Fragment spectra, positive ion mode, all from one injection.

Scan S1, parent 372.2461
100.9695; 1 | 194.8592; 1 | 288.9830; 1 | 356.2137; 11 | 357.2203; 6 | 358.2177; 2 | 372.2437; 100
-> Tentative composition C25H30N3+. A better scan would help confirm this. Retention 387 s.

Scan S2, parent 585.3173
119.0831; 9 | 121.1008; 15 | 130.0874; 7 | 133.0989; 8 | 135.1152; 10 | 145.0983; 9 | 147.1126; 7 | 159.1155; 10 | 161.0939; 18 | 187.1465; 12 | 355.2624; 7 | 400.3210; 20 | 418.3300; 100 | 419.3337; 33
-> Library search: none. No formula scored well. Low-mass fragments fit 159.1155 C12H15+, 121.1008 C9H13+. Retention 532 s.

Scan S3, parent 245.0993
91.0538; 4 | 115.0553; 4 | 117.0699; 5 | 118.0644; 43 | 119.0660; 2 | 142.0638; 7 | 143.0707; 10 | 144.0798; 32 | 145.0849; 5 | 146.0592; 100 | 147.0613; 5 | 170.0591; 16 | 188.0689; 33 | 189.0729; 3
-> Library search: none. No formula scored well. Low-mass fragments fit 118.0644 C8H8N+, 117.0699 C9H9+. Retention 101 s.

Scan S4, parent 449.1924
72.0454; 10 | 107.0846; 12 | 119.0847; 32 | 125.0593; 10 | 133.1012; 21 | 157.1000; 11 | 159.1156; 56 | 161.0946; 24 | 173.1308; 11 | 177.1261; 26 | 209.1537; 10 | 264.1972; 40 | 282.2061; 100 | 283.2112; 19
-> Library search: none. No formula scored well. Low-mass fragments fit 159.1156 C12H15+, 157.1000 C12H13+, 133.1012 C10H13+, 119.0847 C9H11+, 107.0846 C8H11+. Retention 403 s.

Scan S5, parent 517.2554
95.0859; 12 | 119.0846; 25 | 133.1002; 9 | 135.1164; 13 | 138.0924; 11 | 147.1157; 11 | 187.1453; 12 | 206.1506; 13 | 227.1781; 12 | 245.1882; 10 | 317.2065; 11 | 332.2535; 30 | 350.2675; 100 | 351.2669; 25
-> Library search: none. No formula scored well. Low-mass fragments fit 147.1157 C11H15+, 135.1164 C10H15+, 133.1002 C10H13+, 119.0846 C9H11+, 95.0859 C7H11+. Retention 473 s.

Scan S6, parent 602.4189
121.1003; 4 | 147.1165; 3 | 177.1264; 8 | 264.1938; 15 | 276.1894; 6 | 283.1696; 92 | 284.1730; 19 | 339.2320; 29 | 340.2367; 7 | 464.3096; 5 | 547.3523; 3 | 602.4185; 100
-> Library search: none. Ranked ion formulas (unconfirmed): C39H56NO4+, score 0.42. Retention 439 s.

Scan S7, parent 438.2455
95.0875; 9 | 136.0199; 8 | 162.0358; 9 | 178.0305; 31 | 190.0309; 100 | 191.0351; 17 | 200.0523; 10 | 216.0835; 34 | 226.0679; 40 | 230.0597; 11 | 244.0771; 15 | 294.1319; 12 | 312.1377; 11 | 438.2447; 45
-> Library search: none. Ranked ion formulas (unconfirmed): C21H37NNaO7+, score 0.12. Retention 560 s.

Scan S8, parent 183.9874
97.9655; 2 | 108.0017; 24 | 109.0072; 3 | 113.9660; 3 | 115.0526; 2 | 122.0047; 29 (C6H4NS+) | 123.0109; 5 | 130.0387; 7 | 132.9962; 4 | 138.9670; 5 | 165.9769; 100 (C7H4NS2+) | 166.9823; 12 | 167.9764; 5 | 183.9870; 3 (C7H6NOS2+ precursor)
-> [M+H]+ of C7H5NOS2; best candidate, uncertain: 2-hydroxysulfanyl-1,3-benzothiazole, OSc1nc2ccccc2s1. Confidence 0.60. Retention 280 s.
Structure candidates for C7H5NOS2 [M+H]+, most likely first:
- 2-hydroxysulfanyl-1,3-benzothiazole, OSc1nc2ccccc2s1 (60%)
- not listed (40%)

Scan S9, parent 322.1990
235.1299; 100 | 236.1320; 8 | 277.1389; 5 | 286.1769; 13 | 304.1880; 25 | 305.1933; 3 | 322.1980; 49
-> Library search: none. Ranked ion formulas (unconfirmed): C18H28NO4+, score 0.78; C16H29NNaO4+, score 0.20. If right, neutral C18H27NO4, [M+H]+. Under C18H28NO4+: assigned ions: 304.1880 C18H26NO3+, 286.1769 C18H24NO2+, 235.1299 C14H19O3+. Precursor loses H2O to 304.1880, 2 H2O to 286.1769. Retention 270 s.

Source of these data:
Source: Homo sapiens
Instrument: maXis
Preparation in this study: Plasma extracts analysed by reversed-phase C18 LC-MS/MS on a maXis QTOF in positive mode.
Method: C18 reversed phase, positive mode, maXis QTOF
Material: blood plasma
Data set: ONR - Human-Plasma - QTOF
